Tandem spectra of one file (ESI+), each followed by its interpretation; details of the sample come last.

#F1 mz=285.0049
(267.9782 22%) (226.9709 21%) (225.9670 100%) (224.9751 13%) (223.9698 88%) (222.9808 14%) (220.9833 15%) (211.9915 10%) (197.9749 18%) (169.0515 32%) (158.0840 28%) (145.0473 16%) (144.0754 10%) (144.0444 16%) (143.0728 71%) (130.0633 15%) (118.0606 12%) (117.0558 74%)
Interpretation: Reads as metal adduct ion. (p = 0.60). It comes off at 2.9 min.

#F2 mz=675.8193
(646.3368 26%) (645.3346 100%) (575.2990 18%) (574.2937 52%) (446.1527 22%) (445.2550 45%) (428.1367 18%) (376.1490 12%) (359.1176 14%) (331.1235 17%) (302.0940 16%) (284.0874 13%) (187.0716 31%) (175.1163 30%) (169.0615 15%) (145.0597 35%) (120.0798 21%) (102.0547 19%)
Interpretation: Fragments with one fitting formula: 102.0547 C4H8NO2+. It comes off at 3.2 min.

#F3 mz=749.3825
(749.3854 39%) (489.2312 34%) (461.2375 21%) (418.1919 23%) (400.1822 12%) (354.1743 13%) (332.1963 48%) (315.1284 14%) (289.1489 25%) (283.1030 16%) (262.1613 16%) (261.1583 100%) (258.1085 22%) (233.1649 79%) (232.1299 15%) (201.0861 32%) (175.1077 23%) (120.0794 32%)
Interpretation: C34H53N8O11+; most likely C34H52N8O11 as [M+H]+. No structure assigned. (p = 0.77). It comes off at 3.2 min.
Fragment ions: m/z 120.0794 C8H10N+; m/z 175.1077 C7H15N2O3+; m/z 233.1649 C14H21N2O+; m/z 332.1963 C18H26N3O3+; m/z 749.3854 C34H53N8O11+ precursor

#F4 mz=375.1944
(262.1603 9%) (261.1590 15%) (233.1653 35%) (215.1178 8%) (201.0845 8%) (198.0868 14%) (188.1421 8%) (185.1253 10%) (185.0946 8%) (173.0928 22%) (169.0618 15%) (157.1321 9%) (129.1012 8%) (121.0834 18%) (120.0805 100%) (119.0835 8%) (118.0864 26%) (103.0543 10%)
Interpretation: Fragments with one fitting formula: 120.0805 C8H10N+, 118.0864 C5H12NO2+, 103.0543 C8H7+. Possible markers: 120.0805 (phenylalanine immonium). It comes off at 3.2 min.

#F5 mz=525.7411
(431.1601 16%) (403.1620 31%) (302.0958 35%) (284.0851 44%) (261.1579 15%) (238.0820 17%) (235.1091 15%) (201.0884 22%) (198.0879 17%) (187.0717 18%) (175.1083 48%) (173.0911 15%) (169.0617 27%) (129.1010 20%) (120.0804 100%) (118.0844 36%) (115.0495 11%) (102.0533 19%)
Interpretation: Fragments with one fitting formula: 120.0804 C8H10N+, 118.0844 C5H12NO2+, 102.0533 C4H8NO2+. Possible markers: 120.0804 (phenylalanine immonium). It comes off at 3.4 min.

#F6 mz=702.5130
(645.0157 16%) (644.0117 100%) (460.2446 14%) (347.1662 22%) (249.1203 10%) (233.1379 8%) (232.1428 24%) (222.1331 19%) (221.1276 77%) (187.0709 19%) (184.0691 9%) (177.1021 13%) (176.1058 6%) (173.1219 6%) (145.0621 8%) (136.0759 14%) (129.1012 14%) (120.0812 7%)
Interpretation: Fragments with one fitting formula: 120.0812 C8H10N+. It comes off at 4.0 min.

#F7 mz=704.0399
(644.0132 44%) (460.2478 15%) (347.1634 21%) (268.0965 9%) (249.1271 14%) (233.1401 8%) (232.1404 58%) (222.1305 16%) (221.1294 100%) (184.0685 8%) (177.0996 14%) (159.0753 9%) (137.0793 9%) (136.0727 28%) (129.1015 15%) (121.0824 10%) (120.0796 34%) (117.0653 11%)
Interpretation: Neutral losses: C2H4O2 to 644.0132. It comes off at 4.1 min.

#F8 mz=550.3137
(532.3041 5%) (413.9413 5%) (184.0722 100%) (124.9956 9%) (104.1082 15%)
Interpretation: C26H49NO9P+; most likely C26H48NO9P as [M+H]+. No structure assigned. Class: Glycerophospholipids. (p = 0.84). It comes off at 5.1 min.
Fragment ions: m/z 532.3041 C26H47NO8P+ loss of H2O

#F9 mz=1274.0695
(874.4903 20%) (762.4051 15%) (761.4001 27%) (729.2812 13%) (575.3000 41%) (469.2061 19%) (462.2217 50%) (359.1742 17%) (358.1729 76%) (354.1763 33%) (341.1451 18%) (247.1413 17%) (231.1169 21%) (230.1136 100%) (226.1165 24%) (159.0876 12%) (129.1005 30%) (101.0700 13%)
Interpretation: Fragments with one fitting formula: 101.0700 C4H9N2O+. It comes off at 5.2 min.

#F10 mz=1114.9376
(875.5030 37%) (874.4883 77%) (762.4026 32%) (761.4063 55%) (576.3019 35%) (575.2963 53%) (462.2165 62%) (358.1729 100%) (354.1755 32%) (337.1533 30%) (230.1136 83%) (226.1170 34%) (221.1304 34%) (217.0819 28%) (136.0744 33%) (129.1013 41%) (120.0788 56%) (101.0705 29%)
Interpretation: Fragments with one fitting formula: 101.0705 C4H9N2O+. It comes off at 5.2 min.

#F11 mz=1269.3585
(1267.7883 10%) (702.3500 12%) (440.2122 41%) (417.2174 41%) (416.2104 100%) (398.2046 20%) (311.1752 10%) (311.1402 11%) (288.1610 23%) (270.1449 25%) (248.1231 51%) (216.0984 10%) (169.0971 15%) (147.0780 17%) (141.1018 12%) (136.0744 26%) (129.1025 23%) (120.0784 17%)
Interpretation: Unassigned. It comes off at 5.6 min.

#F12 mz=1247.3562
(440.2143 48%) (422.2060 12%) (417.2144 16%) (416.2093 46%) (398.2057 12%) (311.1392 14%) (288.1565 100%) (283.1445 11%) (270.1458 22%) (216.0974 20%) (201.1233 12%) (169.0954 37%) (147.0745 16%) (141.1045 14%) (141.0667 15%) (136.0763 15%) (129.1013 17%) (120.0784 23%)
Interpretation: Fragments with one fitting formula: 147.0745 C5H11N2O3+. It comes off at 5.6 min.

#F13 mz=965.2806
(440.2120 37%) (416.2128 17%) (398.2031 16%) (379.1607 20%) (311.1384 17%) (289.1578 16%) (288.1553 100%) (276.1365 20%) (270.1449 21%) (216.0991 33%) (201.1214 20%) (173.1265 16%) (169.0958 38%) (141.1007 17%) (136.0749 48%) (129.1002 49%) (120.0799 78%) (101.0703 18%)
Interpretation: Fragments with one fitting formula: 101.0703 C4H9N2O+. It comes off at 5.6 min.

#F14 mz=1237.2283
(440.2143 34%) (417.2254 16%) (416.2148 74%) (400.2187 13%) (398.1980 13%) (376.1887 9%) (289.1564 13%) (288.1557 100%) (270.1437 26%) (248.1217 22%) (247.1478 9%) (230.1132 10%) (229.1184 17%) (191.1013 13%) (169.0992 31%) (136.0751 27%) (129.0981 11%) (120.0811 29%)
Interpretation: Fragments with one fitting formula: 120.0811 C8H10N+. Possible markers: 120.0811 (phenylalanine immonium). It comes off at 5.7 min.

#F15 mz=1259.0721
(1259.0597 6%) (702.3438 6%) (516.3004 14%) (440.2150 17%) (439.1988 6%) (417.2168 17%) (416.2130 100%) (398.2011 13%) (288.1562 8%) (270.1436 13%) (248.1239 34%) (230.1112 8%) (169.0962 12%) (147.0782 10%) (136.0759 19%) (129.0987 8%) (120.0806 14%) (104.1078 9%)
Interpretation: Fragments with one fitting formula: 120.0806 C8H10N+, 104.1078 C5H14NO+. It comes off at 6.1 min.

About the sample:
Organism: Homo sapiens
Instrument: maXis
Study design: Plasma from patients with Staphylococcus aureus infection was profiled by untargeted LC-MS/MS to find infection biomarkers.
Material: plasma
Project: S aureus infection biomarkers
